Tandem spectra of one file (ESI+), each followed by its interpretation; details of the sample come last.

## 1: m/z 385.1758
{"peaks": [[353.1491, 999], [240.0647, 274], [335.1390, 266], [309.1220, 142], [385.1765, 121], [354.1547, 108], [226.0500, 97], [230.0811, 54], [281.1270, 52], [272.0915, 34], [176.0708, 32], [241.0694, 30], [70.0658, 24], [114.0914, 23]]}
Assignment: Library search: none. No confident formula. Retention time: 2.0 min.

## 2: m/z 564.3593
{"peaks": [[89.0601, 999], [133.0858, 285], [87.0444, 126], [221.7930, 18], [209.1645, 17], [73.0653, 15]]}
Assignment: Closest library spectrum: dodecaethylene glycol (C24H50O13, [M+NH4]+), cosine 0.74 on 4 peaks; too weak to name it. No confident formula. Small ions: 133.0858 C6H13O3+, 89.0601 C4H9O2+, 87.0444 C4H7O2+. Commonly read as 133.0858 (polyethylene glycol unit), 89.0601 (polyethylene glycol unit), though other structures fit. Retention time: 2.0 min.

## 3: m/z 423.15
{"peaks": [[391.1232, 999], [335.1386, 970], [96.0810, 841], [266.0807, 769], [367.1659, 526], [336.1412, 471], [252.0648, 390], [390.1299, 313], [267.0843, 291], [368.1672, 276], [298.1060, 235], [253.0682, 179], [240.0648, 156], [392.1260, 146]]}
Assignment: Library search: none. No confident formula. Small ions: 96.0810 C6H10N+. Retention time: 2.1 min.

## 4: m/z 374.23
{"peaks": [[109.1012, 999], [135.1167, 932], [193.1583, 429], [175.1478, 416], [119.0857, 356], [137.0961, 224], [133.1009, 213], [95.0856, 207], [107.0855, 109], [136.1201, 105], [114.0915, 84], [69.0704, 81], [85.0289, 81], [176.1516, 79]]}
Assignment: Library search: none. No confident formula. Small ions: 137.0961 C9H13O+, 133.1009 C10H13+, 119.0857 C9H11+, 114.0915 C6H12NO+, 109.1012 C8H13+, 107.0855 C8H11+, 95.0856 C7H11+, 85.0289 C4H5O2+, 69.0704 C5H9+. Retention time: 2.2 min.

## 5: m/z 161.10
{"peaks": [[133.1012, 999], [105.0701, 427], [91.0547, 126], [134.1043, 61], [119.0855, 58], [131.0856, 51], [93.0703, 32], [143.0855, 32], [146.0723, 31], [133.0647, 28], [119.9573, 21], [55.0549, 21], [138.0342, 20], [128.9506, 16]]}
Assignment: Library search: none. No confident formula. Retention time: 2.2 min.

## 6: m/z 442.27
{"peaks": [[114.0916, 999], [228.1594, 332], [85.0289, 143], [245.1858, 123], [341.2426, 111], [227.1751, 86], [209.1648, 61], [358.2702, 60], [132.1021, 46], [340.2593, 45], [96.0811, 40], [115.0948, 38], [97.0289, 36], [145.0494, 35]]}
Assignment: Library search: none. No confident formula. Small ions: 114.0916 C6H12NO+, 85.0289 C4H5O2+. Retention time: 2.7 min.

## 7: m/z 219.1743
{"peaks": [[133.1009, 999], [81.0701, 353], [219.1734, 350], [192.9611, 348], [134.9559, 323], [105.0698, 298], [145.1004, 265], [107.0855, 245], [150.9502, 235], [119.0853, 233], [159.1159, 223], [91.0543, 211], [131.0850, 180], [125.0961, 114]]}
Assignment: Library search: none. No confident formula. Small ions: 133.1009 C10H13+, 125.0961 C8H13O+, 119.0853 C9H11+, 107.0855 C8H11+, 105.0698 C8H9+, 91.0543 C7H7+, 81.0701 C6H9+. Commonly read as 91.0543 (benzyl or tropylium), though other structures fit. Retention time: 2.8 min.

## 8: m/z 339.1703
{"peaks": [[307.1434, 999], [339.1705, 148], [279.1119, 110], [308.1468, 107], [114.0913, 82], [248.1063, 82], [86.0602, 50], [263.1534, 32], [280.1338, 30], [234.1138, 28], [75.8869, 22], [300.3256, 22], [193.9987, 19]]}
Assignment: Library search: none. No confident formula. Small ions: 114.0913 C6H12NO+. Retention time: 2.8 min.

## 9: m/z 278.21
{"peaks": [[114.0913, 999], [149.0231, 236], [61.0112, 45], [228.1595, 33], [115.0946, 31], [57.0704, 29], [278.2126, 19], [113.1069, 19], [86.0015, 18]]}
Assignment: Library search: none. No confident formula. Small ions: 114.0913 C6H12NO+. Retention time: 2.8 min.

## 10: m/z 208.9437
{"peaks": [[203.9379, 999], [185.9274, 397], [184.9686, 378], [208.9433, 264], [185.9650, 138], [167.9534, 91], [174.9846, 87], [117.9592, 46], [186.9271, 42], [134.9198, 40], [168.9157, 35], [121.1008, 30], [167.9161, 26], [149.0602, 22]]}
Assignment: Likely inorganic or metal-containing ion. Retention time: 2.8 min.

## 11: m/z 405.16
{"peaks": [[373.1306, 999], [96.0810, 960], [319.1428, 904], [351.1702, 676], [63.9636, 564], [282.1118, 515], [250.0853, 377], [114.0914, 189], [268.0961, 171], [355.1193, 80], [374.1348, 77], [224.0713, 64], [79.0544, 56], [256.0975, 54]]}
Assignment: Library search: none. No confident formula. Small ions: 114.0914 C6H12NO+, 96.0810 C6H10N+, 79.0544 C6H7+. Retention time: 2.8 min.

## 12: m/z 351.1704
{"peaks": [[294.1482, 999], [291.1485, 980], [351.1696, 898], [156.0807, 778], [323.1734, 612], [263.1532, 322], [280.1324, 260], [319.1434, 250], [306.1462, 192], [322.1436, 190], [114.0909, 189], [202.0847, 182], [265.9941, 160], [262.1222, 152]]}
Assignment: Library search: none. No confident formula. Small ions: 156.0807 C11H10N+. Retention time: 2.8 min.

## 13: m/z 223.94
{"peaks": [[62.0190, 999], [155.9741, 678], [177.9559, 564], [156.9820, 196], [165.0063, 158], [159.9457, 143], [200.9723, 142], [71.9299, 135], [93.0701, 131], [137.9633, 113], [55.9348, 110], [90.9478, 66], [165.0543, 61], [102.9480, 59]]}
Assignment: Likely inorganic or metal-containing ion. Retention time: 2.9 min.

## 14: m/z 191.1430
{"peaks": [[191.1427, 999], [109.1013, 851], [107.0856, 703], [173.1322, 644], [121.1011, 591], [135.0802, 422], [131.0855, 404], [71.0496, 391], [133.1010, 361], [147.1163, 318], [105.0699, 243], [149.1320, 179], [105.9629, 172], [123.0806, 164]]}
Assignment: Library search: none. No confident formula. Small ions: 173.1322 C13H17+, 135.0802 C9H11O+, 133.1010 C10H13+, 131.0855 C10H11+, 123.0806 C8H11O+, 109.1013 C8H13+, 107.0856 C8H11+, 105.0699 C8H9+, 71.0496 C4H7O+. Retention time: 3.0 min.

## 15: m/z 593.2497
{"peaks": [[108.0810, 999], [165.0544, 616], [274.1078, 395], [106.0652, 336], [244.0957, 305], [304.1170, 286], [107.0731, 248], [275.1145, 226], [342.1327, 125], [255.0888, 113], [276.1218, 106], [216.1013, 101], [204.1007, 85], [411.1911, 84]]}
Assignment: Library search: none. No confident formula. Small ions: 108.0810 C7H10N+, 106.0652 C7H8N+. Retention time: 3.0 min.

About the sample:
Organism: Euphorbiaceae
Instrument: Q-Exactive Plus
Preparation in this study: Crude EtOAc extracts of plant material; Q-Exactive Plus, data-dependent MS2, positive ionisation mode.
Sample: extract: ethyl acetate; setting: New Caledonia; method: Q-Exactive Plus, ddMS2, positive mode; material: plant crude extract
Dataset: New Caledonian Euphorbiaceae part1
Repository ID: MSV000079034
